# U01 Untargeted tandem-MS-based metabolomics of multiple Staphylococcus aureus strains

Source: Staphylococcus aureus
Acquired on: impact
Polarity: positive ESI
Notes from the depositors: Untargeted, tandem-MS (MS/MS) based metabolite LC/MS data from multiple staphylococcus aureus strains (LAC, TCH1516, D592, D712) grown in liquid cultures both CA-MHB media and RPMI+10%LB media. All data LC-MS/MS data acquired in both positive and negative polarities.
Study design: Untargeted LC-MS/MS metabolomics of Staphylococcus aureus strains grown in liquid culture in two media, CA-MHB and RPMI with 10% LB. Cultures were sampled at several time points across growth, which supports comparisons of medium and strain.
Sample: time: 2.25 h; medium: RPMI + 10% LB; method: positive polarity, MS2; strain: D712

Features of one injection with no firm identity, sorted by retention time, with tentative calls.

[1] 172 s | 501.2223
mz:197.1286 ab:1000 [C10H17N2O2+], mz:259.0934 ab:561, mz:241.0827 ab:463, mz:102.0558 ab:290 [C4H8NO2+], mz:130.0506 ab:282 [C5H8NO3+], mz:148.0603 ab:280 [C5H10NO4+], mz:225.1224 ab:175 [C11H17N2O3+], mz:84.0470 ab:104, mz:260.0948 ab:93, mz:213.0898 ab:85 [C14H13O2+], mz:198.1327 ab:75, mz:245.1144 ab:66, mz:195.0799 ab:64 [C14H11O+], mz:354.1653 ab:62 [C16H24N3O6+ loss of C5H9NO4], mz:167.0795 ab:60 [C8H11N2O2+], mz:242.0798 ab:56 [C14H12NO3+], mz:215.1369 ab:54 [C10H19N2O3+], mz:141.0670 ab:44, mz:155.0838 ab:44 [C12H11+]
-> Likely formula C21H32N4O10 ([M+H]+, ion C21H33N4O10+). Confidence 0.88.
Ranked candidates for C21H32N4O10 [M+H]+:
CC(C)CC(NC(=O)C1CCC(=O)N1)C(=O)NC(CCC(=O)O)C(=O)NC(CCC(=O)O)C(=O)O (in silico) (0.08)
CCC(C)C(NC(=O)C1CCC(=O)N1)C(=O)NC(CCC(=O)O)C(=O)NC(CCC(=O)O)C(=O)O (in silico) (0.07)
other (0.85)

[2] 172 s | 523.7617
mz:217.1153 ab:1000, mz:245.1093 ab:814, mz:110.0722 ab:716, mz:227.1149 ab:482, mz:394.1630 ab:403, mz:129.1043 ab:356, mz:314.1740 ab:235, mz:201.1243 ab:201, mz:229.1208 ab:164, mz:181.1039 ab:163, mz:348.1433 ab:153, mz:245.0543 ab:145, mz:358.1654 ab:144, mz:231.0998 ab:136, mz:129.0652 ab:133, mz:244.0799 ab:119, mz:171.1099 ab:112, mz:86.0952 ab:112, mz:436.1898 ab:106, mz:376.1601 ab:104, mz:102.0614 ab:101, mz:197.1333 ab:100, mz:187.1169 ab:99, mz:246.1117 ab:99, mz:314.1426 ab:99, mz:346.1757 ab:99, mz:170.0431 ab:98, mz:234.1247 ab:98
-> Low-mass fragments fit 86.0952 C5H12N+. No formula scored well. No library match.

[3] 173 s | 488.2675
mz:244.1272 ab:1000 [C10H18N3O4+], mz:217.1300 ab:704, mz:169.1326 ab:665 [C9H17N2O+], mz:341.1867 ab:476 [C20H25N2O3+ loss of CH13N3O5], mz:245.1196 ab:397, mz:147.0733 ab:352, mz:197.1249 ab:277 [C5H17N4O4+], mz:120.0783 ab:239, mz:295.0978 ab:231, mz:110.0692 ab:203, mz:247.1107 ab:196 [C18H15O+], mz:254.1375 ab:181, mz:129.1004 ab:177, mz:215.1363 ab:177, mz:155.0844 ab:174 [C12H11+], mz:209.0909 ab:145 [C10H13N2O3+], mz:316.1754 ab:144 [C15H26NO6+ loss of C6H12N4O2], mz:184.1600 ab:140, mz:181.0598 ab:132 [C8H9N2O3+], mz:116.0678 ab:123, mz:156.0733 ab:122, mz:243.1299 ab:120 [C6H19N4O6+], mz:247.1489 ab:115, mz:339.2406 ab:114, mz:342.1746 ab:112 [C14H24N5O5+ loss of C7H14O3], mz:167.1175 ab:112 [C9H15N2O+], mz:486.3093 ab:107, mz:268.1624 ab:105
-> Ion formula probably C21H38N5O8+. The call may need more than this one scan. Confidence 0.65.

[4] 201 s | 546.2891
mz:233.1247 ab:1000, mz:261.1194 ab:457, mz:286.1731 ab:262, mz:376.1791 ab:204 [C14H26N5O7+ loss of C13H14], mz:183.1483 ab:200 [C10H19N2O+], mz:136.0735 ab:184, mz:279.1316 ab:182 [C14H19N2O4+], mz:234.1286 ab:180, mz:211.1398 ab:96 [C6H19N4O4+], mz:143.1157 ab:89, mz:262.1209 ab:88, mz:116.0694 ab:83 [C5H10NO2+], mz:215.1350 ab:61, mz:235.1374 ab:57 [C8H19N4O4+], mz:268.1597 ab:57 [C8H22N5O5+], mz:377.1874 ab:51, mz:280.1321 ab:45, mz:171.1123 ab:41 [C8H15N2O2+]
-> [M+H]+ of C27H39N5O7; a weak lead is CC(N)C(=O)NC(C(=O)N1CCCC1C(=O)NC(Cc1ccc(O)cc1)C(=O)N1CCCC1C(=O)O)C(C)C or something close to it. Confidence 0.62.
Ranked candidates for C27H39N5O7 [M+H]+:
CC(N)C(=O)NC(C(=O)N1CCCC1C(=O)NC(Cc1ccc(O)cc1)C(=O)N1CCCC1C(=O)O)C(C)C (0.62)
other (0.38)

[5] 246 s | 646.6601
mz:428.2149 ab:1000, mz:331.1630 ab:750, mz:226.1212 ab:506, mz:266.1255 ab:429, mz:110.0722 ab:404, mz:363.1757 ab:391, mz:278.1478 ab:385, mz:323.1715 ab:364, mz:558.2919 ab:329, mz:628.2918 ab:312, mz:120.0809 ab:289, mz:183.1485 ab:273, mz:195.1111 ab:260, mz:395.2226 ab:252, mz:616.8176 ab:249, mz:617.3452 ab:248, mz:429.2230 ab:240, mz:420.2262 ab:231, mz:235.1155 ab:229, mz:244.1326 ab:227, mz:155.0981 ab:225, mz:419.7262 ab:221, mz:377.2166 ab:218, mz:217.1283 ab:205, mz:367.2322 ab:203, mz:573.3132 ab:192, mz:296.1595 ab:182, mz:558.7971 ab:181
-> Low-mass fragments fit 120.0809 C8H10N+. Commonly read as 120.0809 (phenylalanine immonium), though other structures fit. No formula scored well. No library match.

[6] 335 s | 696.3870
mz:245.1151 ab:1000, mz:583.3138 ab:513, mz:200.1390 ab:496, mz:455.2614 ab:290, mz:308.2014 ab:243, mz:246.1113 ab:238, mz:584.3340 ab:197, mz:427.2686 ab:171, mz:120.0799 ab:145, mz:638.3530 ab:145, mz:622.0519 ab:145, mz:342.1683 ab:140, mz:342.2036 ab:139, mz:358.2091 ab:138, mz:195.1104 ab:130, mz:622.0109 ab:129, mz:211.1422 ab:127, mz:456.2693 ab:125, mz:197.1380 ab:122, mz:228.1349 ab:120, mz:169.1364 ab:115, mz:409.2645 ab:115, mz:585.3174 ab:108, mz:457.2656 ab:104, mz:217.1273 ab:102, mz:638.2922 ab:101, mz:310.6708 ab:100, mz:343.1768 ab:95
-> Low-mass fragments fit 120.0799 C8H10N+. No formula scored well. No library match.

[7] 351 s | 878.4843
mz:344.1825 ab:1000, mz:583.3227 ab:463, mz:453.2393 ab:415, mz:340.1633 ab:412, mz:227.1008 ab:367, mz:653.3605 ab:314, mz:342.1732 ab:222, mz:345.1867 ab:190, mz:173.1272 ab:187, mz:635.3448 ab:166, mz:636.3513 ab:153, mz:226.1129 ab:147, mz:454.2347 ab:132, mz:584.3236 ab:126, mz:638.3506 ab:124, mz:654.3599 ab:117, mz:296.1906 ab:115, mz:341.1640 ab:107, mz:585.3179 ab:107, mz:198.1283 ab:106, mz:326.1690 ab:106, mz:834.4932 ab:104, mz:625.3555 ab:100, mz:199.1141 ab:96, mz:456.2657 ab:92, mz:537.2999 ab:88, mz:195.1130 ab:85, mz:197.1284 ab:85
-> Mass differences fit CO2 to 834.4932. No formula scored well. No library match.
